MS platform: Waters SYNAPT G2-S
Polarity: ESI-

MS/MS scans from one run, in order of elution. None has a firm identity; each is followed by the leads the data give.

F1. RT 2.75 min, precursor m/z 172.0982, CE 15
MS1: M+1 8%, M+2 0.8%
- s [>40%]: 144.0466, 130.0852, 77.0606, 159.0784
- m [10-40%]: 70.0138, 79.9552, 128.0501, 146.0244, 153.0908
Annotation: Tentative composition C8H14NO3-. Some main peaks are unassigned, so the spectrum may be mixed.

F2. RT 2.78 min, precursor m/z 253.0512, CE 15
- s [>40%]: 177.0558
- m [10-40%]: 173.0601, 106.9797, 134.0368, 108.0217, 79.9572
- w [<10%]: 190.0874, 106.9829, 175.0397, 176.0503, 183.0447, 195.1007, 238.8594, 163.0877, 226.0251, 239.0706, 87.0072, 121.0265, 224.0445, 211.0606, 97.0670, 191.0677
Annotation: Tentative composition C15H9O4-.

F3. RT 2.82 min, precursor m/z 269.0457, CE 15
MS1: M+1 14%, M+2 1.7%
- s [>40%]: 269.0456 [C15H9O5- precursor], 183.0125
- m [10-40%]: 225.0552 [C14H9O3- (loss of CO2)], 241.0507 [C14H9O4- (loss of CO)], 213.0566 [C13H9O3- (loss of C2O2)], 193.0516, 224.0480, 169.0664 [C12H9O- (loss of C3O4)], 195.0459 [C13H7O2- (loss of C2H2O3)], 117.0345 [C8H5O-], 119.0504, 143.0511
- w [<10%]: 197.0608 [C13H9O2- (loss of C2O3)], 133.0296 [C8H5O2-], 211.0426, 185.0612 [C12H9O2- (loss of C3O3)], 240.0424, 212.0473, 167.0499 [C12H7O-], 171.0448 [C11H7O2- (loss of C4H2O3)], 184.0163, 223.0378
Annotation: Composition C15H9O5-; not identified further. Confidence 1.00.

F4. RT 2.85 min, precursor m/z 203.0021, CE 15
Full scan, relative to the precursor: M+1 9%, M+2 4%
- s [>40%]: 123.0452 [C7H7O2- (loss of SO3)]
- m [10-40%]: 143.0508, 125.0247 [C6H5O3- (loss of CH2O2S)]
- w [<10%]: 122.0365, 121.0302 [C7H5O2- (loss of H2O3S)], 124.0491, 115.0533, 158.1180, 175.0803, 130.0679, 99.0797, 108.0215, 124.9922, 122.0316, 142.0621, 159.0317, 124.0308, 124.0405, 77.0395, 160.0767, 146.0397, 157.1250
Annotation: Tentative composition C7H7O5S-. Confidence 0.68.

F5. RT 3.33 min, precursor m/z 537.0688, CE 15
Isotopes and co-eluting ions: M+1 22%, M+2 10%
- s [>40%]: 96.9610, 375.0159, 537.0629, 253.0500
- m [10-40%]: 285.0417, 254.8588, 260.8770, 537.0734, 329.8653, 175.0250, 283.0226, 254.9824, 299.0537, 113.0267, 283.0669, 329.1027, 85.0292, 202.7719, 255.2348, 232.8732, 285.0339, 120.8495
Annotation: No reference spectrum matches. No formula scored well. Losses from the precursor: C6H10O5 to 375.0159.

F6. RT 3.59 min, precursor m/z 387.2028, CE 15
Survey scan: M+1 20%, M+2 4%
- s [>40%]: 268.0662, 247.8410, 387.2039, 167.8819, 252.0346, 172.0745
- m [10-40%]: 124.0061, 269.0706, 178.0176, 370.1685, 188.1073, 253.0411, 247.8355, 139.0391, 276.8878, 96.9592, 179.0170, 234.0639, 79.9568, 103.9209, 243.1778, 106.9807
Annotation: Composition C19H31O8-; not identified further. A better scan would help confirm this. Some main peaks are unassigned, so the spectrum may be mixed.

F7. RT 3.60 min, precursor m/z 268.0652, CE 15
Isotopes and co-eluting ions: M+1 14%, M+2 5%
- s [>40%]: 172.0773 [C11H10NO- (loss of CH4O3S)]
- m [10-40%]: 188.1084 [C12H14NO- (loss of SO3)], 252.0346 [C11H10NO4S- (loss of CH4)], 268.0658 [C12H14NO4S- precursor], 173.0805, 253.0383
- w [<10%]: 171.0679, 206.8669, 254.0426, 189.1131, 79.9577, 254.0308, 144.0805, 240.0369, 240.0432, 196.0522, 191.0718, 241.0447, 171.0459, 171.0835, 211.0410, 242.0426
Annotation: Likely formula C12H15NO4S ([M-H]-, ion C12H14NO4S-). Confidence 0.86.

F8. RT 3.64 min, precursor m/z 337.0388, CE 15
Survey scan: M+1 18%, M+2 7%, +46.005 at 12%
- s [>40%]: 137.0246 [C7H5O3-], 337.0385 [C15H13O7S- precursor]
- m [10-40%]: 257.0823 [C15H13O4- (loss of SO3)], 258.0853, 135.0467 [C8H7O2-]
- w [<10%]: 138.0280, 121.0298 [C7H5O2-], 135.0428, 109.0296 [C6H5O2-], 96.9600 [HO4S-], 119.0513, 149.0237, 239.0724, 254.0556, 134.0376, 216.9108, 91.0554, 151.8871, 147.0464, 180.9126, 256.0712, 255.0668
Annotation: Likely formula C15H14O7S ([M-H]-, ion C15H13O7S-). Confidence 0.81.
